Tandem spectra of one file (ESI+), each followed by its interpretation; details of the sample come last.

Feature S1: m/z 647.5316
mz:647.5350 | relInt:100 | annotation:C37H72N2NaO5+ precursor
mz:137.0635 | relInt:13
mz:366.2946 | relInt:11 | annotation:C20H41NNaO3+
mz:365.3125 | relInt:11
mz:630.5122 | relInt:9
mz:405.3184 | relInt:8
mz:366.3223 | relInt:7
mz:383.3404 | relInt:6 | annotation:C24H44N2Na+
mz:367.3070 | relInt:6
mz:357.3012 | relInt:5 | annotation:C21H41O4+
mz:384.3348 | relInt:4
mz:349.3112 | relInt:4 | annotation:C23H41O2+
mz:629.5204 | relInt:4 | annotation:C37H70N2NaO4+ (loss of H2O)
mz:603.1555 | relInt:4
mz:101.0650 | relInt:3
mz:347.3633 | relInt:3
mz:405.2762 | relInt:3
mz:320.2534 | relInt:3 | annotation:C18H35NNaO2+
Result: The ion is C37H72N2NaO5+. Likely class: Carboxylic acids and derivatives. Another ion of the same compound would help confirm this. tR 7.6 min.

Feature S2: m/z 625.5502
mz:625.5505 | relInt:100 | annotation:C37H73N2O5+ precursor
mz:115.0843 | relInt:28
mz:383.3248 | relInt:18 | annotation:C22H43N2O3+
mz:365.3156 | relInt:14 | annotation:C22H41N2O2+
mz:116.0687 | relInt:10
mz:366.3016 | relInt:8 | annotation:C22H40NO3+
mz:607.5419 | relInt:5 | annotation:C37H71N2O4+ (loss of H2O)
mz:384.3268 | relInt:5
mz:401.3356 | relInt:3 | annotation:C22H45N2O4+
mz:608.5400 | relInt:3
mz:133.0967 | relInt:2 | annotation:C5H13N2O2+
mz:357.3096 | relInt:2 | annotation:C20H41N2O3+
mz:347.3044 | relInt:2
mz:251.2348 | relInt:2 | annotation:C17H31O+
mz:141.0632 | relInt:2
mz:159.0766 | relInt:1 | annotation:C6H11N2O3+
mz:367.3011 | relInt:1
mz:97.0749 | relInt:1
Result: The ion is C37H73N2O5+. Likely class: Carboxylic acids and derivatives. tR 7.7 min.

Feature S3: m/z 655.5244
mz:308.2567 | relInt:100 | annotation:C19H34NO2+
mz:413.3000 | relInt:35 | annotation:C22H41N2O5+
mz:106.0479 | relInt:22
mz:395.2887 | relInt:21 | annotation:C22H39N2O4+
mz:145.0581 | relInt:21
mz:280.2596 | relInt:21
mz:637.5142 | relInt:19 | annotation:C37H69N2O6+ (loss of H2O)
mz:309.2600 | relInt:19
mz:326.2640 | relInt:18
mz:330.2610 | relInt:17 | annotation:C18H36NO4+
mz:251.2363 | relInt:16 | annotation:C17H31O+
mz:233.2285 | relInt:11
mz:431.3055 | relInt:9
mz:414.3027 | relInt:9
mz:655.5257 | relInt:7 | annotation:C37H71N2O7+ precursor
mz:163.0691 | relInt:6
mz:327.2722 | relInt:6
mz:97.1003 | relInt:6 | annotation:C7H13+
Result: Ion C37H71N2O7+, likely [M+H]+ of C37H70N2O7; structure open. Likely class: Carboxylic acids and derivatives. This scan alone may not settle the call. tR 8.9 min.
Chance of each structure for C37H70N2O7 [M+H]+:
  CC(C)CCCCCCCCCCCC(=O)OC(CCCCCCCCCCCC(C)C)CC(=O)NCC(=O)NC(CO)C(=O)O (44%)
  NAGlySer 15:0/17:0, CCCCCCCCCCCCCCC(=O)OC(CCCCCCCC)CCCCCCCC(=O)NCC(=O)NC(CO)C(=O)O (5%)
  something else (51%)

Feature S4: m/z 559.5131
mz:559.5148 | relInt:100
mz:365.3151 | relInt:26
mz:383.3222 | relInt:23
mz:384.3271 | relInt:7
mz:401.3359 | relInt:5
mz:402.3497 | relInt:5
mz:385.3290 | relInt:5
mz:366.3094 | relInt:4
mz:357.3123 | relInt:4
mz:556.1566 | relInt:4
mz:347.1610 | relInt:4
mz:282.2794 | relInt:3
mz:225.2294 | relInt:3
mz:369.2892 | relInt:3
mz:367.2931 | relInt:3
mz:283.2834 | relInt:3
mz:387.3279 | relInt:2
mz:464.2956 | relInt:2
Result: Best ion formula, uncertain: C34H68N2NaO2+. Another ion of the same compound would help confirm this. tR 7.5 min.

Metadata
Source given for the study: Homo sapiens
Instrument: maXis
Run details: extract: SPE, 100% methanol elution; material: culture supernatant; setting: anaerobic; method: C18 reverse phase, positive ESI, maXis Impact HD; strain: Bifidobacterium sp. MSTE12; medium: brain heart infusion broth
Data set: HMP cultures full set
